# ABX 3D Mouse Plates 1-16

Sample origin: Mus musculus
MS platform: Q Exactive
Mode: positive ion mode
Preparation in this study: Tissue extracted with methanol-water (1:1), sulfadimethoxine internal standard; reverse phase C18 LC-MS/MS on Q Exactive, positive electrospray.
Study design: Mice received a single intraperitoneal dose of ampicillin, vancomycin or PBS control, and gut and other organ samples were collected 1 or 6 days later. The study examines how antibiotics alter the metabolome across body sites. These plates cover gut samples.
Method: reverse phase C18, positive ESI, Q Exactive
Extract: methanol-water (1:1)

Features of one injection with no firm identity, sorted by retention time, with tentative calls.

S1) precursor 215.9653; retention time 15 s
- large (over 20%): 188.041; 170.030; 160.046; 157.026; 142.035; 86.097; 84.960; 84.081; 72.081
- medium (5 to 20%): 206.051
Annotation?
No formula scored well. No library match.

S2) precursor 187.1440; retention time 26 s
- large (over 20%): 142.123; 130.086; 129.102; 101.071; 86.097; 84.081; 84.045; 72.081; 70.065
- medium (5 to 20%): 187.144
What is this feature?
Tentative composition C9H19N2O2+.
Fragment ions: 187.144: C9H19N2O2+ precursor | 142.123: C8H16NO+ | 130.086: C6H12NO2+ | 129.102: C6H13N2O+ | 101.071: C4H9N2O+ | 86.097: C5H12N+ | 84.081: C5H10N+ | 84.045: C4H6NO+ | 72.081: C4H10N+ | 70.065: C4H8N+

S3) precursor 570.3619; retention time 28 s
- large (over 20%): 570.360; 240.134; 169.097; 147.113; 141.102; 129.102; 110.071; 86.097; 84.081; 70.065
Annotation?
By mass alone: 169.097 C8H13N2O2+, 147.113 C6H15N2O2+, 129.102 C6H13N2O+, 110.071 C5H8N3+, 86.097 C5H12N+, 84.081 C5H10N+, 70.065 C4H8N+. No formula scored well. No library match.
